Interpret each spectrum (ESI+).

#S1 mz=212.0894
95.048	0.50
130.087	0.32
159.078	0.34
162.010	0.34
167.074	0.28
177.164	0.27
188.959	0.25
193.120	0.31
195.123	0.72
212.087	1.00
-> Tentative composition C8H15NNaO4+. Another ion of the same compound would help confirm this. Some main peaks are unassigned, so the spectrum may be mixed. RT = 2.3 min

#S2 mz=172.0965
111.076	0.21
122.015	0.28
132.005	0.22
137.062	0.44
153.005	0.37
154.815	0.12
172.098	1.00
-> Tentative composition C8H14NO3+. Another ion of the same compound would help confirm this. RT = 2.3 min

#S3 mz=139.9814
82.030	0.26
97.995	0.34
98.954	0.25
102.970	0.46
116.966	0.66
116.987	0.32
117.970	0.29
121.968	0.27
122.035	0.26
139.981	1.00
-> Reads as inorganic or metal-containing ion. This scan alone may not settle the call. RT = 2.3 min

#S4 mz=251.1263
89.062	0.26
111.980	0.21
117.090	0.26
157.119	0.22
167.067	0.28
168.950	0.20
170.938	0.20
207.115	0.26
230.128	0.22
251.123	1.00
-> Tentative composition C12H20NaO4+. This scan alone may not settle the call. Some main peaks are unassigned, so the spectrum may be mixed. RT = 2.4 min

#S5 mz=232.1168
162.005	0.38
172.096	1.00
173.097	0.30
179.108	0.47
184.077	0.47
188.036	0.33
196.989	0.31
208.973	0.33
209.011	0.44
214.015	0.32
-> Tentative composition C10H18NO5+. This scan alone may not settle the call. Some main peaks are unassigned, so the spectrum may be mixed. RT = 2.4 min

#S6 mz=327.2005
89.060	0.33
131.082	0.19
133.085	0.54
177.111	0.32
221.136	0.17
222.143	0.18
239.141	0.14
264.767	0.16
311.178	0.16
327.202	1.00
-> [M+H]+ of C14H30O8; best candidate, uncertain: heptaethylene glycol, OCCOCCOCCOCCOCCOCCOCCO. RT = 2.4 min

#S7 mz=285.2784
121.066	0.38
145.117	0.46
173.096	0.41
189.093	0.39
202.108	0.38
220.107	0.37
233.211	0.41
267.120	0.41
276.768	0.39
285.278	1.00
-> The ion is C18H37O2+. This scan alone may not settle the call. Some main peaks are unassigned, so the spectrum may be mixed. RT = 2.4 min

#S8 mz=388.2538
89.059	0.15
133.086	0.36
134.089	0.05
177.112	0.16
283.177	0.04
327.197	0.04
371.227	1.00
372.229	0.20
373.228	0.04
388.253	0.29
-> [M+NH4]+ of C16H34O9, probably Octaethylene glycol, OCCOCCOCCOCCOCCOCCOCCOCCO. Likely class: Organooxygen compounds. RT = 2.4 min.
Possible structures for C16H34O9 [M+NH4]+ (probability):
  Octaethylene glycol, OCCOCCOCCOCCOCCOCCOCCOCCO: 0.86
  other: 0.14
Peak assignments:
  89.059 C4H9O2+ (piece *CCOCCO)
  133.086 C6H13O3+ (piece *CCOCCOCCO)
  177.112 C8H17O4+ (piece *CCOCCOCCOCCO)
  283.177 C12H27O7+ (piece *OCCOCCOCCOCCOCCOCCO)
  371.227 C16H35O9+ (NH3 lost)
  388.253 precursor

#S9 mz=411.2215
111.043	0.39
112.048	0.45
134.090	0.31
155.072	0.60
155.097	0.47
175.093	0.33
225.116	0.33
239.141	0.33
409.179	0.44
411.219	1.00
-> No formula scored well. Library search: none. RT = 2.5 min

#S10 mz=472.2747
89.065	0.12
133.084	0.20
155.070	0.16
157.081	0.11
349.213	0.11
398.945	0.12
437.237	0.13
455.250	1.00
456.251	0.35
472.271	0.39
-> Tentative composition C20H42NO11+. This scan alone may not settle the call. RT = 2.5 min.
Peak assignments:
  133.084 C6H13O3+
  155.070 C8H11O3+
  437.237 C20H37O10+ (H2O + NH3 lost)
  455.250 C20H39O11+ (NH3 lost)
  472.271 precursor

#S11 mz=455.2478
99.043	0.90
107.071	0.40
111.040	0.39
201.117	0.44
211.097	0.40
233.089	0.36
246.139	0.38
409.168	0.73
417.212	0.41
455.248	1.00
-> Tentative composition C20H39O11+. Another ion of the same compound would help confirm this. Some main peaks are unassigned, so the spectrum may be mixed. RT = 2.5 min

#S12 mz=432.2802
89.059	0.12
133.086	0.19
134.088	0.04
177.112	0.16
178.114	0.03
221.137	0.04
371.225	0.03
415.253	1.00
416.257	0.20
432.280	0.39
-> [M+NH4]+ of C18H38O10, probably Nonaethylene glycol, OCCOCCOCCOCCOCCOCCOCCOCCOCCO. Likely class: Organooxygen compounds. RT = 2.6 min.
Possible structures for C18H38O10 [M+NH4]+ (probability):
  Nonaethylene glycol, OCCOCCOCCOCCOCCOCCOCCOCCOCCO: 0.85
  other: 0.15
Peak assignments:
  89.059 C4H9O2+ (piece *CCOCCO)
  133.086 C6H13O3+ (piece *CCOCCOCCO)
  177.112 C8H17O4+ (piece *CCOCCOCCOCCO)
  221.137 C10H21O5+ (piece *CCOCCOCCOCCOCCO)
  415.253 C18H39O10+ (NH3 lost)
  432.280 precursor

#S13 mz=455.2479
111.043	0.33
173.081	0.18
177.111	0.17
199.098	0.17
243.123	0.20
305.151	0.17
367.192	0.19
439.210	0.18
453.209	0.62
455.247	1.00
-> No formula scored well. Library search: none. RT = 2.6 min

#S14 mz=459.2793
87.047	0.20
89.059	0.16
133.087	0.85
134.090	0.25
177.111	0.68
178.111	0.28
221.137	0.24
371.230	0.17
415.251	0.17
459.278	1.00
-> [M+H]+ of C20H42O11, probably decaethylene glycol, OCCOCCOCCOCCOCCOCCOCCOCCOCCOCCO. RT = 2.7 min

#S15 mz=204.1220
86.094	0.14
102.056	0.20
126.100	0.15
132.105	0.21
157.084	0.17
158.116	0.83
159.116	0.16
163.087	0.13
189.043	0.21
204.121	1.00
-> The ion is C9H18NO4+. This scan alone may not settle the call. RT = 2.7 min

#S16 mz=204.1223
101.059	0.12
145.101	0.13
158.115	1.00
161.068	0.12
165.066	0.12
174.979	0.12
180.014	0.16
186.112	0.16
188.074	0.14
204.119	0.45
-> Tentative composition C9H18NO4+. RT = 2.7 min

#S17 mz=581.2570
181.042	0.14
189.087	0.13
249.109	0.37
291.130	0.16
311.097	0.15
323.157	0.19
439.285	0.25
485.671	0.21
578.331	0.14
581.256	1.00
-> Tentative composition C24H46KO13+. Another ion of the same compound would help confirm this. RT = 2.8 min

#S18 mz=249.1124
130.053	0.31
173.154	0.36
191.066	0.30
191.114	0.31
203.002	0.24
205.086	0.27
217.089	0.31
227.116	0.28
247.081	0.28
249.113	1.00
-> Tentative composition C14H17O4+. This scan alone may not settle the call. Some main peaks are unassigned, so the spectrum may be mixed. RT = 2.8 min

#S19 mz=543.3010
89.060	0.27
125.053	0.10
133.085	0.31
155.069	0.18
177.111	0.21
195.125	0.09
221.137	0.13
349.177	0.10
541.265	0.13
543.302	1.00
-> Likely formula C24H46O13 ([M+H]+, ion C24H47O13+). This scan alone may not settle the call. RT = 2.8 min.
Peak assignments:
  89.060 C4H9O2+
  133.085 C6H13O3+
  155.069 C8H11O3+
  177.111 C8H17O4+
  221.137 C10H21O5+
  543.302 precursor

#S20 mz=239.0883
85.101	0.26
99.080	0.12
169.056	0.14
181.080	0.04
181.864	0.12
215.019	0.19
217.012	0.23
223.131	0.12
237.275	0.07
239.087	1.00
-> Tentative composition C10H16NaO5+. Another ion of the same compound would help confirm this. RT = 2.9 min

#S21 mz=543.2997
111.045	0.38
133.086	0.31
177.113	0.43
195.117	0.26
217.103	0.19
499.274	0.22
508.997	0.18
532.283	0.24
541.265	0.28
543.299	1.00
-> Tentative composition C24H47O13+. This scan alone may not settle the call. Some main peaks are unassigned, so the spectrum may be mixed. RT = 2.9 min

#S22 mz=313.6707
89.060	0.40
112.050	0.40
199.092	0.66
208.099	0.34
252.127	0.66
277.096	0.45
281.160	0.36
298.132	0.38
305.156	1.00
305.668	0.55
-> Low-mass fragments fit 89.060 C4H9O2+. Possible markers: 89.060 (polyethylene glycol unit). No formula scored well. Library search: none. RT = 2.9 min

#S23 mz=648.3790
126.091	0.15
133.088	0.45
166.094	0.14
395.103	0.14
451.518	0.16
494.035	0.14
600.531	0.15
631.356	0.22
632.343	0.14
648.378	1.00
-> Mass differences fit NH3 to 631.356. No formula scored well. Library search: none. RT = 2.9 min

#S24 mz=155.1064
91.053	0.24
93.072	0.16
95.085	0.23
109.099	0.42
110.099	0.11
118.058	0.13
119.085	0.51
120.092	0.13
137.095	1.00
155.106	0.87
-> Likely formula C9H14O2 ([M+H]+, ion C9H15O2+). This scan alone may not settle the call. RT = 3.0 min.
Possible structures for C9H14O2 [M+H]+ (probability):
  5-pent-4-enyloxolan-2-one, C=CCCCC1CCC(=O)O1: 0.05
  Octahydrocoumarin, trans-(-)-, O=C1CCC2CCCCC2O1: 0.04
  6-but-3-enyloxan-2-one, C=CCCC1CCCC(=O)O1: 0.03
  other: 0.88
Peak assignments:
  95.085 C7H11+ (C2H4O2 lost)
  119.085 C9H11+ (2 H2O lost)
  137.095 C9H13O+ (H2O lost)
  155.106 precursor

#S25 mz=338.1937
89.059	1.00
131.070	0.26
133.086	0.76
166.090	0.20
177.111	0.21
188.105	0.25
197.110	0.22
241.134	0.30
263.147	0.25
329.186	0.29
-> Low-mass fragments fit 89.059 C4H9O2+. Possible markers: 89.059 (polyethylene glycol unit). No formula scored well. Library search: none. RT = 3.1 min

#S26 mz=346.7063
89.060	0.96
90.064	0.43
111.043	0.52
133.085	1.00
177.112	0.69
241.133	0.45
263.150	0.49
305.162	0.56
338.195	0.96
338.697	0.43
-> Low-mass fragments fit 89.060 C4H9O2+. Possible markers: 89.060 (polyethylene glycol unit). No formula scored well. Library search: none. RT = 3.1 min

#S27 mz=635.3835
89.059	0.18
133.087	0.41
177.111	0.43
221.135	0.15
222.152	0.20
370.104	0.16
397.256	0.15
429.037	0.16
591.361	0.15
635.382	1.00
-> Tentatively HO-PEG14-OH, OCCOCCOCCOCCOCCOCCOCCOCCOCCOCCOCCOCCOCCOCCO or a related isomer (C28H58O15, [M+H]+). RT = 3.1 min

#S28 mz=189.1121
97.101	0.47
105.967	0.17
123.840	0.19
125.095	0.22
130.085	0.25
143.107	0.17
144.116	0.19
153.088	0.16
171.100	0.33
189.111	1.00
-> Likely formula C9H16O4 ([M+H]+, ion C9H17O4+). RT = 3.2 min

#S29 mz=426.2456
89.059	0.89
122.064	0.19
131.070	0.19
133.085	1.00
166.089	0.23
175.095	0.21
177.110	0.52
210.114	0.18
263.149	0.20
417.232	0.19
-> Low-mass fragments fit 89.059 C4H9O2+. Possible markers: 89.059 (polyethylene glycol unit). No formula scored well. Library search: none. RT = 3.3 min

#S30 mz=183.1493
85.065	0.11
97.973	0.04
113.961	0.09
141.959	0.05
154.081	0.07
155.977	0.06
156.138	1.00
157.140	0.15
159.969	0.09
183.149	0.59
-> Likely formula C10H18N2O ([M+H]+, ion C10H19N2O+). This scan alone may not settle the call. RT = 3.4 min.
Peak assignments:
  85.065 C5H9O+ (C5H10N2 lost)
  156.138 C9H18NO+ (HCN lost)
  183.149 precursor

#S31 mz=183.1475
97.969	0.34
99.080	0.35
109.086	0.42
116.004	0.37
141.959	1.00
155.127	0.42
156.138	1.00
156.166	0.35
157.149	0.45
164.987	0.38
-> Tentative composition C10H19N2O+. This scan alone may not settle the call. Some main peaks are unassigned, so the spectrum may be mixed. RT = 3.9 min

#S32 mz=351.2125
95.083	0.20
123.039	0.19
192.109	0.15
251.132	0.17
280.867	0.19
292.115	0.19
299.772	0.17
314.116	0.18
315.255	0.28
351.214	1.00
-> Tentative composition C18H32NaO5+. Another ion of the same compound would help confirm this. Some main peaks are unassigned, so the spectrum may be mixed. RT = 3.9 min

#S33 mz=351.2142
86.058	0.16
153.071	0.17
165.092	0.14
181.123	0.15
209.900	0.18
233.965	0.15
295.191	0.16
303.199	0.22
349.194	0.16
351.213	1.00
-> Tentative composition C20H31O5+. This scan alone may not settle the call. RT = 3.9 min

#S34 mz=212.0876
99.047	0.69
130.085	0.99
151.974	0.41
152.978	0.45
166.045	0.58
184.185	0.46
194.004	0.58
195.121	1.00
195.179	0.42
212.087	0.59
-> Mass differences fit C2H6O to 166.045. No formula scored well. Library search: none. RT = 4.0 min

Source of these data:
Organism: Homo sapiens
Acquired on: maXis
Treatment: personal products before study
Method: C18 positive ESI, maXis Q-TOF
Material: skin swab, Arm
Clinical group: healthy
Time: week 0
Title: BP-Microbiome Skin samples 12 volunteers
